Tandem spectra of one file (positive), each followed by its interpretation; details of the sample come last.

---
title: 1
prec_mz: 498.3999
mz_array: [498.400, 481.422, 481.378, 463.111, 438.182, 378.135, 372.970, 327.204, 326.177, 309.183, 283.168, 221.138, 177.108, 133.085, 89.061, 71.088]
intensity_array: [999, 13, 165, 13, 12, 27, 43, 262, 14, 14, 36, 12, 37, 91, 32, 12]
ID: Best ion formula, uncertain: C25H56NO8+. This scan alone may not settle the call. Retention time: 1.3 min.

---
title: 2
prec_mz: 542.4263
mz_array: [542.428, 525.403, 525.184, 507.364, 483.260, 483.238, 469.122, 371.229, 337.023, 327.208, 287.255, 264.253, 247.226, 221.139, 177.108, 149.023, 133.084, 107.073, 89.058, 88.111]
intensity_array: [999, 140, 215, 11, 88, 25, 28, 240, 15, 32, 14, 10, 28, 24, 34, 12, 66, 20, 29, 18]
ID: The ion is C27H60NO9+. This scan alone may not settle the call. Retention time: 1.3 min.

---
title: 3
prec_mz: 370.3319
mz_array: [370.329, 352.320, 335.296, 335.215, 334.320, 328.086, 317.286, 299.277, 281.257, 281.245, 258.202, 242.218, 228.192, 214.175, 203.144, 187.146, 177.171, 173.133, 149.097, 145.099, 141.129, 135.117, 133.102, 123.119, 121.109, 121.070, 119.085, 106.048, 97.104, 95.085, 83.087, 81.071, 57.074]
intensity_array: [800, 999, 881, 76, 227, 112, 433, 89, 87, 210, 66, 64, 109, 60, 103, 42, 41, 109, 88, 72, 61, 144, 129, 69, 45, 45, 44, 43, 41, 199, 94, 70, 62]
assignment: ["C22H44NO3+ (precursor)", "C22H42NO2+ (loss of H2O)", "C22H39O2+ (loss of H2O + NH3)", null, null, null, null, null, null, null, null, null, null, null, "C14H19O+ (loss of C8H25NO2)", null, null, "C13H17+ (loss of C9H27NO3)", null, null, null, "C10H15+", "C10H13+", null, null, null, null, null, null, "C7H11+", null, null, null]
ID: Best ion formula, uncertain: C22H44NO3+. This scan alone may not settle the call. Estimated probability 0.83. Retention time: 1.3 min.

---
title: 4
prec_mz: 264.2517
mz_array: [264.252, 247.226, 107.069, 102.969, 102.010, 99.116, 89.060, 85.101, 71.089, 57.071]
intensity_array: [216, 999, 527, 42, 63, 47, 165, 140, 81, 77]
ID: Precursor loses NH3 to 247.226. Retention time: 1.3 min.

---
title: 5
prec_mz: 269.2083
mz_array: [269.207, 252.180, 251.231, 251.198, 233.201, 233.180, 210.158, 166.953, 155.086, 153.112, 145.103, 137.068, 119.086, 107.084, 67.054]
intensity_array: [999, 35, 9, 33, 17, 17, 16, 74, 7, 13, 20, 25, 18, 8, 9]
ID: Best ion formula, uncertain: C14H30NaO3+. This ion alone may not settle the call. Retention time: 1.3 min.

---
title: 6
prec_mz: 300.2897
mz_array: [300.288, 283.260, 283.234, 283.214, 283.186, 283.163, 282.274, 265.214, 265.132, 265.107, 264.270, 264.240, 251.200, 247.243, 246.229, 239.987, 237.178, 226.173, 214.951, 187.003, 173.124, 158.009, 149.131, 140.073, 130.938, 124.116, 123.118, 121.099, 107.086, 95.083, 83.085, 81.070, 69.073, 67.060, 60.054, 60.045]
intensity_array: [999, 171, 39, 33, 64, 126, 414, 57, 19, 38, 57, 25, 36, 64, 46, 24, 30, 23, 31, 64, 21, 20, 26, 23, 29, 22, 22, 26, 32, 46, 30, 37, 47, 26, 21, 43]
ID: The ion is C18H38NO2+. Retention time: 1.4 min.

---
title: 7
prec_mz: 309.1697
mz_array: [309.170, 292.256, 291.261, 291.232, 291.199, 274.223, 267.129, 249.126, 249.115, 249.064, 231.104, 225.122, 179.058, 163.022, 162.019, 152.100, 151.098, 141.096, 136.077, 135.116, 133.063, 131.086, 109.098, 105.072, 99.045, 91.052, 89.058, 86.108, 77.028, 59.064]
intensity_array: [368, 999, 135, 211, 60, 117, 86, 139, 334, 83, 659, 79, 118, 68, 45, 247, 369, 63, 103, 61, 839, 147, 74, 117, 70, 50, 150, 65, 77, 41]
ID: Best ion formula, uncertain: C17H25O5+. The call may need more than this one scan. Much of the strong signal is not assigned to this ion. Retention time: 1.4 min.

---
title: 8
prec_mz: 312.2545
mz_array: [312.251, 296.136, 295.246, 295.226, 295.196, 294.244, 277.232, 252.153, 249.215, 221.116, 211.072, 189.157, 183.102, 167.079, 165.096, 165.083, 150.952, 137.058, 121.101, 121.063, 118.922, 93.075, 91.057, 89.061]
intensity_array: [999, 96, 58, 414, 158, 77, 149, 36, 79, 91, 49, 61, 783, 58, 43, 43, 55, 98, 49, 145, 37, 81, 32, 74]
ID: Ranked ion formulas (unconfirmed): C18H34NO3+ 0.86. If right, neutral C18H33NO3, [M+H]+. Assuming C18H34NO3+: peaks explained: 295.226 C18H31O3+, 294.244 C18H32NO2+, 183.102 C10H15O3+, 121.101 C9H13+. Retention time: 1.4 min.

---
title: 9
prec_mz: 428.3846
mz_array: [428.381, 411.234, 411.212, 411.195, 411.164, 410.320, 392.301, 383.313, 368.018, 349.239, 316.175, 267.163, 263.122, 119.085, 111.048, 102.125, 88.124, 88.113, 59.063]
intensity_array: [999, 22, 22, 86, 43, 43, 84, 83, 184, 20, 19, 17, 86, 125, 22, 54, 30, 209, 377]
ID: Low-mass fragments fit 119.085 C9H11+, 88.113 C5H14N+. Retention time: 1.4 min.

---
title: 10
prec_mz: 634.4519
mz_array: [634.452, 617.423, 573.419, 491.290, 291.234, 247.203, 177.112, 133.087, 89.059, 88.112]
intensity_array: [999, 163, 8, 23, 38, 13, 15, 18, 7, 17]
assignment: ["C33H64NO10+ (precursor)", "C33H61O10+ (loss of NH3)", null, null, null, null, "C8H17O4+", "C6H13O3+", "C4H9O2+", null]
ID: [M+NH4]+ of C33H60O10; best candidate, uncertain: Nonoxynol-9, CCCCCCCCCc1ccc(OCCOCCOCCOCCOCCOCCOCCOCCOCCO)cc1. Likely class: Phenol ethers. Estimated probability 0.65. Retention time: 1.4 min.
Candidates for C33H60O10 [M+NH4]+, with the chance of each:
  Nonoxynol-9, CCCCCCCCCc1ccc(OCCOCCOCCOCCOCCOCCOCCOCCOCCO)cc1 (0.65)
  CCC(C)CCC(CC)c1ccc(OCCOCCOCCOCCOCCOCCOCCOCCOCCO)cc1 (0.07)
  CCC(C)CC(C)(CC)c1ccc(OCCOCCOCCOCCOCCOCCOCCOCCOCCO)cc1 (0.06)
  CCCCCCC(C)(C)c1ccc(OCCOCCOCCOCCOCCOCCOCCOCCOCCO)cc1 (0.04)
  something else (0.18)

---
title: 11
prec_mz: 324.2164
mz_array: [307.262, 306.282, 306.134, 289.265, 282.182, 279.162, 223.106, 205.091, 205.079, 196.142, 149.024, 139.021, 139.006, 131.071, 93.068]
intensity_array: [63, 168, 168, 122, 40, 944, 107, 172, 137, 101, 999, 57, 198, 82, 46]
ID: Best ion formula, uncertain: C18H30NO4+. This scan alone may not settle the call. Retention time: 1.4 min.

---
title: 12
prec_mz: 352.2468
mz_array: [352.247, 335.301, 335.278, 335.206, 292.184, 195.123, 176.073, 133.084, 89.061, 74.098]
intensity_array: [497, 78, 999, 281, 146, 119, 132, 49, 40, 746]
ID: The ion is C20H34NO4+. This scan alone may not settle the call. Retention time: 1.4 min.

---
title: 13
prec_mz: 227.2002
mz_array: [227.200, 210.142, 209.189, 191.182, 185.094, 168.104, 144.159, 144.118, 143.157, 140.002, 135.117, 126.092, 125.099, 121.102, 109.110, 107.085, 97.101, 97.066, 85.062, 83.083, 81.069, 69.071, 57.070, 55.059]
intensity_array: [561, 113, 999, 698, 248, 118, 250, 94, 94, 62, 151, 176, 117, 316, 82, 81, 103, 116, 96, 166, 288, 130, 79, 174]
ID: C14H27O2+; most likely C14H26O2 as [M+H]+. No structure assigned. Retention time: 1.4 min.

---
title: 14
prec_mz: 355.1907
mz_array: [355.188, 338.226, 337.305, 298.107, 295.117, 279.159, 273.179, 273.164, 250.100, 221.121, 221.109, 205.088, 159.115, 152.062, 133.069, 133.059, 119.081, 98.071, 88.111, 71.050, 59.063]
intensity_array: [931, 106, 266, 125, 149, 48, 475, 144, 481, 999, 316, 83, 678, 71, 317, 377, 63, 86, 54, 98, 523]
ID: Best ion formula, uncertain: C22H27O4+. This scan alone may not settle the call. Retention time: 1.4 min.

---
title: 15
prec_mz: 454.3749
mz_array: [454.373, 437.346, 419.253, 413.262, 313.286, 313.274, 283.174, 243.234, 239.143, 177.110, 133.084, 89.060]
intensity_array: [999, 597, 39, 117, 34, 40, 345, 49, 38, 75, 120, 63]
assignment: ["C23H52NO7+ (precursor)", "C23H49O7+ (loss of NH3)", null, null, null, null, null, null, null, null, null, "C4H9O2+"]
ID: C23H52NO7+; most likely C23H48O7 as [M+NH4]+. No structure assigned. This scan alone may not settle the call. Estimated probability 0.82. Retention time: 1.4 min.
Candidates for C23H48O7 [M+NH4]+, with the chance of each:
  CCCCCCCCCCCOCCOCCOCCOCCOCCOCCO (0.31)
  CCCCCCCCCCOCCOCCOCCOCCOCCOCCOC (0.16)
  something else (0.53)

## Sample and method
Species: Homo sapiens
Study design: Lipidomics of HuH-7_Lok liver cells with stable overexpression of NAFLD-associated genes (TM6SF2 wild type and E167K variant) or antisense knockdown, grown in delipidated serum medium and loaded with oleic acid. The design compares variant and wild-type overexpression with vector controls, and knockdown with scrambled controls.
Sample metadata: material: cells; dose: 200 uM; medium: delipidated serum DMEM; strain: HuH-7_Lok; method: positive mode QTOF; treatment: BSA-oleic acid; time: 24 hours; genotype: TM6SF2 E167K overexpression
Study: Metabolomics Workbench ST000680 - GNPS - Functional genomics study on Non Alcoholic fatty liver disease (NAFLD) - part III
MassIVE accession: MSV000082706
